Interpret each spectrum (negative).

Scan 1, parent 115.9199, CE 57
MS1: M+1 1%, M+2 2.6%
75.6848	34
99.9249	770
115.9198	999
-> Likely inorganic or metal-containing ion. A better scan would help confirm this. (p = 0.78). Eluted at 3.6 min.

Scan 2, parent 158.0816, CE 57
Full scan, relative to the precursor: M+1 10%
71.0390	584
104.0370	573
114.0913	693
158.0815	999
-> Ion C7H12NO3-, likely [M-H]- of C7H13NO3; structure open. Eluted at 3.6 min.

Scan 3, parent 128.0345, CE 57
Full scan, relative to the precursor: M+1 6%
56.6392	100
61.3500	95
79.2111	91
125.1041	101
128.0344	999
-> Tentative composition C5H6NO3-. A better scan would help confirm this. Eluted at 3.6 min.

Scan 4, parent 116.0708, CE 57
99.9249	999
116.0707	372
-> Ion formula C5H10NO2-; adduct and structure open. A better scan would help confirm this. The spectrum may be mixed. Eluted at 3.6 min.

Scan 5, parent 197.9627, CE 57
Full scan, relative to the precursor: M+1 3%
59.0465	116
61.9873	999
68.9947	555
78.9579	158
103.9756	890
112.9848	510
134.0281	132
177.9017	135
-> Likely salt cluster ion: C2NO5F3Na-. (p = 0.97). Eluted at 3.6 min.

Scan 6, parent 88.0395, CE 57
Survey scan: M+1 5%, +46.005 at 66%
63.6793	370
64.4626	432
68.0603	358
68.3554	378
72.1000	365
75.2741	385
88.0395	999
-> Tentative composition C3H6NO2-. May be an in-source fragment. Much of the strong signal is not assigned to this ion. Eluted at 3.7 min.

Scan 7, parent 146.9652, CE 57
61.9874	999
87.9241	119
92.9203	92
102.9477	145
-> Likely inorganic or metal-containing ion. A better scan would help confirm this. (p = 0.77) The spectrum may be mixed. Eluted at 3.7 min.

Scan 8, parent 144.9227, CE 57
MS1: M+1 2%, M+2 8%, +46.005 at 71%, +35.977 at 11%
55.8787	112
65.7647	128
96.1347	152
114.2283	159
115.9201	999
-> Likely iron adduct ion: FeC2HO4-. A better scan would help confirm this. (p = 0.91). Eluted at 3.7 min.

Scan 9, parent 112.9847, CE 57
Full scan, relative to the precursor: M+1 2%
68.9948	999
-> [M-H]- of C2HF3O2, probably Trifluoroacetic acid, O=C(O)C(F)(F)F. Likely class: Carboxylic acids and derivatives. A better scan would help confirm this. (p = 0.77). Eluted at 3.7 min.
Fragment ions: m/z 68.9948 CF3- (loss of CO2)
Structure candidates for C2HF3O2 [M-H]-, most likely first: Trifluoroacetic acid, O=C(O)C(F)(F)F, p=0.77 | something else, p=0.23

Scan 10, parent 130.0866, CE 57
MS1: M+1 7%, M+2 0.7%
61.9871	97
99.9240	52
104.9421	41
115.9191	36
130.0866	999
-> Tentative composition C6H12NO2-. A better scan would help confirm this. Eluted at 3.7 min.

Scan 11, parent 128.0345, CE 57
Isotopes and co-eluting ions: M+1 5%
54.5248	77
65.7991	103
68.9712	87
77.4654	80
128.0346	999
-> Tentative composition C5H6NO3-. A better scan would help confirm this. Eluted at 3.7 min.

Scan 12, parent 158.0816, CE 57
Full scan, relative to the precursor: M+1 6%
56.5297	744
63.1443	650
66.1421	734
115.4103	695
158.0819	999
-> Tentative composition C7H12NO3-. A better scan would help confirm this. Much of the strong signal is not assigned to this ion. Eluted at 3.7 min.

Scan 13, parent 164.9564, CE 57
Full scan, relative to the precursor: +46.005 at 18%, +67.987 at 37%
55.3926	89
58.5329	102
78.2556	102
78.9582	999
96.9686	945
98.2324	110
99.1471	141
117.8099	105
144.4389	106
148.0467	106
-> Tentative composition C2H3ClNaO5-. Another ion of the same compound would help confirm this. (p = 0.61). Eluted at 3.7 min.
Fragment ions: m/z 78.9582 CClO2- (loss of CH3NaO3) | m/z 96.9686 CH2ClO3- (loss of CHNaO2)

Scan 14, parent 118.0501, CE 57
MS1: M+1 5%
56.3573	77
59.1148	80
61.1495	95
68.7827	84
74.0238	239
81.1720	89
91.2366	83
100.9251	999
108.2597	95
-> Ion formula C4H8NO3-; adduct and structure open. A better scan would help confirm this. Eluted at 3.7 min.

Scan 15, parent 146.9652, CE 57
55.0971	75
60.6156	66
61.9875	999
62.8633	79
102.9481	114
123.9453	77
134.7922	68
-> Likely inorganic or metal-containing ion. A better scan would help confirm this. (p = 0.76). Eluted at 3.7 min.

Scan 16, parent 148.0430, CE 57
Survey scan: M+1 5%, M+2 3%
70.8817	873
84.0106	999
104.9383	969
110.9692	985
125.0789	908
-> Tentative composition C5H10NO2S-. Much of the strong signal is not assigned to this ion. Eluted at 3.7 min.

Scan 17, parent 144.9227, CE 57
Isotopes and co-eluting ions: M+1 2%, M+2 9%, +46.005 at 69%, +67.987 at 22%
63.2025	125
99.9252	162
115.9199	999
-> Likely inorganic or metal-containing ion. (p = 0.80). Eluted at 3.8 min.

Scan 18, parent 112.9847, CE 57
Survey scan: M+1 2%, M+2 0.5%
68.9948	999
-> [M-H]- of C2HF3O2, probably Trifluoroacetic acid, O=C(O)C(F)(F)F. Likely class: Carboxylic acids and derivatives. A better scan would help confirm this. (p = 0.77). Eluted at 3.8 min.
Fragment ions: m/z 68.9948 CF3- (loss of CO2)
Structure candidates for C2HF3O2 [M-H]-, most likely first: Trifluoroacetic acid, O=C(O)C(F)(F)F, p=0.77 | something else, p=0.23

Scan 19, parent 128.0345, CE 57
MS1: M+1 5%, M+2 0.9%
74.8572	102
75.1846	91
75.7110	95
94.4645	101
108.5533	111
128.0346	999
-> Tentative composition C5H6NO3-. A better scan would help confirm this. Eluted at 3.8 min.

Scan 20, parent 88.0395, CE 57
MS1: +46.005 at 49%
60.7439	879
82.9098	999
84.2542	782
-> Tentative composition C3H6NO2-. May be an in-source fragment. Much of the strong signal is not assigned to this ion. Eluted at 3.8 min.

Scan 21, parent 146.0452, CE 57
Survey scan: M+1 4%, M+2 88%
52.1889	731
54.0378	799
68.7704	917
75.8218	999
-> Ion formula C5H8NO4-; adduct and structure open. A better scan would help confirm this. Much of the strong signal is not assigned to this ion. Eluted at 3.8 min.

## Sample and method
MS platform: Thermo Q Exactive HF hybrid Orbitrap
Run type: medium control
Treatment: Tripelennaminehydrochloride
Dose: 20 µM
Medium: Brain Heart Infusion
Material: bacterial growth medium
Run details: sample source: bacterial growth media
Study: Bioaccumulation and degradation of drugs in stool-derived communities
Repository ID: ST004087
